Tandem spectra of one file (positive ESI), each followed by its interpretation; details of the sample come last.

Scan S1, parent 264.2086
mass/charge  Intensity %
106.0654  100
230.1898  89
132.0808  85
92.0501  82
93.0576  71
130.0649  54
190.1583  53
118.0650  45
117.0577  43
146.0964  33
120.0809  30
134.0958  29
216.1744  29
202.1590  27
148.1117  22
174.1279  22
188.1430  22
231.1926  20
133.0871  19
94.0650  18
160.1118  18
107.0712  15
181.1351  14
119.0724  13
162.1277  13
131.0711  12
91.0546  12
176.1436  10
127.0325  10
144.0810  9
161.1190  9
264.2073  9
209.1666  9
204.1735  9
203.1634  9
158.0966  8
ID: Fragments with one fitting formula: 118.0650 C8H8N+, 106.0654 C7H8N+, 94.0650 C6H8N+, 91.0546 C7H7+. tR 7.0 min.

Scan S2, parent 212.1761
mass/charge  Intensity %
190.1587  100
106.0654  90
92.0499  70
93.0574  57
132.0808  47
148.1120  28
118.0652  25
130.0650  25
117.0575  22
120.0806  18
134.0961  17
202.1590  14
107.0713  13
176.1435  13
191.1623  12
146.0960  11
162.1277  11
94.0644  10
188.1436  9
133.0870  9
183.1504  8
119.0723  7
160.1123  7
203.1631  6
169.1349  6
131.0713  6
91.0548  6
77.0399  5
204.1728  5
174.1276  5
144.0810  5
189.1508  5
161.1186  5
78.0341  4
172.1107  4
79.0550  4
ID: Unknown. tR 7.0 min.

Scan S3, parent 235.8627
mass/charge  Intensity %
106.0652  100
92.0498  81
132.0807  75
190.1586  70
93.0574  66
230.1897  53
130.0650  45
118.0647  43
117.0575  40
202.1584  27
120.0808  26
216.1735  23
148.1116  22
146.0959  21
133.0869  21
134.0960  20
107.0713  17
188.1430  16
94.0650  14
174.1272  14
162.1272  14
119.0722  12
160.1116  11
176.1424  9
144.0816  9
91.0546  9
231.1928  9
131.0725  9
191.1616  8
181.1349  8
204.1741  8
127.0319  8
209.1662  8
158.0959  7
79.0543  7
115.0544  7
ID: No annotation. tR 7.0 min.

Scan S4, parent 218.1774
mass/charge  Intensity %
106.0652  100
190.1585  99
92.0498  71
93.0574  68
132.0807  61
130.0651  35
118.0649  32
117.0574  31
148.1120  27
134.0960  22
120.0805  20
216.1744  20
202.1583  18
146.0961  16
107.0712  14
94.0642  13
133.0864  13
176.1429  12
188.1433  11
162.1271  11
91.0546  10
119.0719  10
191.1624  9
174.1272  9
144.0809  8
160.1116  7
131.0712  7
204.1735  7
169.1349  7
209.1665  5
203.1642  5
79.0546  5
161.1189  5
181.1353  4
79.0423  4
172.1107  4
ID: Unassigned. tR 7.0 min.

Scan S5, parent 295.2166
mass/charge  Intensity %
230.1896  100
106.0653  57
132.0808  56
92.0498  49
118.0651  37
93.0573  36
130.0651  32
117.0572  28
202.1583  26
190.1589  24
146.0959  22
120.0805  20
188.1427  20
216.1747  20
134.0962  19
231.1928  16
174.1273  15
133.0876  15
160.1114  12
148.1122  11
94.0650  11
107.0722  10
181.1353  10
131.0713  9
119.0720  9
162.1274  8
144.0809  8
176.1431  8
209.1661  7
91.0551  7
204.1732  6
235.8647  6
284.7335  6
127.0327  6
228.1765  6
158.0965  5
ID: Tentative formulas, best first: C20H27N2+ (93% of fragment height). If right, neutral C20H26N2, [M+H]+. If C20H27N2+: fragment formulas: 130.0651 C9H8N+, 118.0651 C8H8N+, 106.0653 C7H8N+, 94.0650 C6H8N+, 92.0498 C6H6N+, 91.0551 C7H7+. tR 7.0 min.

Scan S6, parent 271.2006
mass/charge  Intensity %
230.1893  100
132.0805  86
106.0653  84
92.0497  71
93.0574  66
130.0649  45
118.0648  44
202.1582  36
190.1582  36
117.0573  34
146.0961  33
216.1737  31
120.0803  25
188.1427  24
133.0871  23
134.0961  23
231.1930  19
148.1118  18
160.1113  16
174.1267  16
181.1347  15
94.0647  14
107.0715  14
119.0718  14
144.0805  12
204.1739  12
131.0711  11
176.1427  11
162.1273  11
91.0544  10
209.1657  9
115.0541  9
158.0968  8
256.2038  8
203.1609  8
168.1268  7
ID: Fragments with one fitting formula: 94.0647 C6H8N+. tR 7.1 min.

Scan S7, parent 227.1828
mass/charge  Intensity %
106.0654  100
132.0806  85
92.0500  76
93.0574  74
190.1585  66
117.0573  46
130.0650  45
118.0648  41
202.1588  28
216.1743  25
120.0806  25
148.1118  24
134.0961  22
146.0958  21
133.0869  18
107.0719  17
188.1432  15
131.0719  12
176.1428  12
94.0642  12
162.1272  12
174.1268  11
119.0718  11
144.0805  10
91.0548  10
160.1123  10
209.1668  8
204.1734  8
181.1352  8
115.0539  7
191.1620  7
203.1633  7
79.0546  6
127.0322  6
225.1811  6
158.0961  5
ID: No confident match or formula. tR 7.1 min.

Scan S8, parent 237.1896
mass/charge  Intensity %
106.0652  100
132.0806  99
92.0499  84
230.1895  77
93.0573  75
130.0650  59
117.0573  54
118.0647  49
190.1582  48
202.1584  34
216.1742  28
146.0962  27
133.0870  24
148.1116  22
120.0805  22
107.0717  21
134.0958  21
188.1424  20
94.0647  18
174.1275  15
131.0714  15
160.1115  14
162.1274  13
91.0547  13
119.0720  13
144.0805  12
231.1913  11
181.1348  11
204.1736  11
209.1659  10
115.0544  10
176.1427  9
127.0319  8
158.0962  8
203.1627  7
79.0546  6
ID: No confident match or formula. tR 7.1 min.

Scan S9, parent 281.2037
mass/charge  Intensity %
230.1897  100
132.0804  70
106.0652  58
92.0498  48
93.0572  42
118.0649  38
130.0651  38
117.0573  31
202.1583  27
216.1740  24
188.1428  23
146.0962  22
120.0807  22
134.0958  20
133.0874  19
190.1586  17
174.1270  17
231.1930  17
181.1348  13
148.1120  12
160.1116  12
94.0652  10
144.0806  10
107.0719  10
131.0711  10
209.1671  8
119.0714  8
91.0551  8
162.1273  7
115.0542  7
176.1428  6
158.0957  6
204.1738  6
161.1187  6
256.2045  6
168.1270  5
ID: Fragments with one fitting formula: 106.0652 C7H8N+, 94.0652 C6H8N+, 92.0498 C6H6N+. Tentative formulas, best first: C16H29N2S+ (89% of fragment height). tR 7.1 min.

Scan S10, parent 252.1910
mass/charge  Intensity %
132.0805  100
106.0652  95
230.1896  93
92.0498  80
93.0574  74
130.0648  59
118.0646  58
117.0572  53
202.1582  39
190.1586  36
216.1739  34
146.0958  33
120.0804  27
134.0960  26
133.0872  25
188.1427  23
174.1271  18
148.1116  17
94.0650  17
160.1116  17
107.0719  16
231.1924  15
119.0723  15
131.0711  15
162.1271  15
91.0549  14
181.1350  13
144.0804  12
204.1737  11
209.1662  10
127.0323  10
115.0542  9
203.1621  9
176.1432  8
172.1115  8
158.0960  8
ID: Not annotated. tR 7.1 min.

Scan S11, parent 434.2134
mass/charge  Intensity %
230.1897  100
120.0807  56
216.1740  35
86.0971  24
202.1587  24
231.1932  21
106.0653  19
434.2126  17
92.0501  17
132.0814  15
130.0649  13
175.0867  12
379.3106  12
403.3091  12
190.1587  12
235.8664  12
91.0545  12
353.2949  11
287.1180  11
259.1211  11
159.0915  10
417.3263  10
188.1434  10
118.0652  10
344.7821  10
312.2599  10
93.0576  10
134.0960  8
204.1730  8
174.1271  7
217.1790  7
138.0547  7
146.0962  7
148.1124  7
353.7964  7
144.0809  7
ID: Fragments with one fitting formula: 159.0915 C10H11N2+, 138.0547 C7H8NO2+, 130.0649 C9H8N+, 118.0652 C8H8N+, 106.0653 C7H8N+, 91.0545 C7H7+. tR 7.1 min.

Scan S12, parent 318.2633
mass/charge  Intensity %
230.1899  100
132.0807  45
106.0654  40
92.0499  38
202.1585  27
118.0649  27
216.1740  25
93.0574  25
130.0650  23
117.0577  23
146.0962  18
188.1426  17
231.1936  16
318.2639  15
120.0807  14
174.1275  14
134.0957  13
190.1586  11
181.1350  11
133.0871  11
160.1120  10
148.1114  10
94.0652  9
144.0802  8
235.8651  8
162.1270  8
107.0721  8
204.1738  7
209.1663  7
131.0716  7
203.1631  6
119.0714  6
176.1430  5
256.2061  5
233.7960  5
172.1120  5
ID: Fragments with one fitting formula: 118.0649 C8H8N+, 106.0654 C7H8N+, 94.0652 C6H8N+, 92.0499 C6H6N+. Tentative formulas, best first: C17H36NO4+ (81% of fragment height). tR 7.1 min.

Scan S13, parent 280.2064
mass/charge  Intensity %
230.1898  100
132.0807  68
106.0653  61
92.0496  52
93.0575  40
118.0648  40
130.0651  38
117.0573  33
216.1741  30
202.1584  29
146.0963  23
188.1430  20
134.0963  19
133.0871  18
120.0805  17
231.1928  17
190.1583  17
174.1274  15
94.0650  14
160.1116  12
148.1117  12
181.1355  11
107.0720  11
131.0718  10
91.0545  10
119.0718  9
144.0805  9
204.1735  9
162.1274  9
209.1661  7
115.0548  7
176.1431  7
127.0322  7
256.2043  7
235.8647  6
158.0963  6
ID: Tentative formulas, best first: C20H26N+ (92% of fragment height). If right, neutral C20H25N, [M+H]+. If C20H26N+: main product ions: 130.0651 C9H8N+, 118.0648 C8H8N+, 115.0548 C9H7+, 106.0653 C7H8N+, 94.0650 C6H8N+, 92.0496 C6H6N+, 91.0545 C7H7+. tR 7.1 min.

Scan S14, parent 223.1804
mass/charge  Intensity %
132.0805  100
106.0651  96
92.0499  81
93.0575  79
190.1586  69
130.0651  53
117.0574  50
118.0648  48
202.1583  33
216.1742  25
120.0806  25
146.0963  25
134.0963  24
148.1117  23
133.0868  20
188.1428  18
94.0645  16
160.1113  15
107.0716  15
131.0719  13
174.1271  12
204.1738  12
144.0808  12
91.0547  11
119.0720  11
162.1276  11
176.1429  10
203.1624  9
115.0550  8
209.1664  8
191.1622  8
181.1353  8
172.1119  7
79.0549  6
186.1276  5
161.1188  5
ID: Tentative formulas, best first: C13H23N2O+ (67% of fragment height). If right, neutral C13H22N2O, [M+H]+. If C13H23N2O+: fragments: 118.0648 C8H8N+, 115.0550 C9H7+, 106.0651 C7H8N+, 94.0645 C6H8N+, 92.0499 C6H6N+, 91.0547 C7H7+, 79.0549 C6H7+. tR 7.1 min.

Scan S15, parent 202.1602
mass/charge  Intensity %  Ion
190.1585  100
106.0652  69  C7H8N+ (loss of C7H12)
92.0499  46  C6H6N+ (loss of C8H14)
93.0576  45  C6H7N+•
148.1119  23
132.0807  22
120.0806  17
118.0651  15  C8H8N+ (loss of C6H12)
176.1434  14
134.0962  12
117.0573  11  C8H7N+•
130.0650  10  C9H8N+ (loss of C5H12)
107.0714  10
191.1620  10
162.1274  9
94.0647  9  C6H8N+ (loss of C8H12)
169.1346  7
133.0867  7
202.1587  6
146.0963  5
183.1505  5
ID: Ion C14H20N+, likely [M+H]+ of C14H19N; structure open. Likely class: Pyridines and derivatives. tR 7.1 min.

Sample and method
Species: Lamellodysidea (sponge)
Setting: Solomon Islands
Extract: dichloromethane-methanol (1:1)
Method: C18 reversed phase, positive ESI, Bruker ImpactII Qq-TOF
Material: frozen sponge tissue
Dataset: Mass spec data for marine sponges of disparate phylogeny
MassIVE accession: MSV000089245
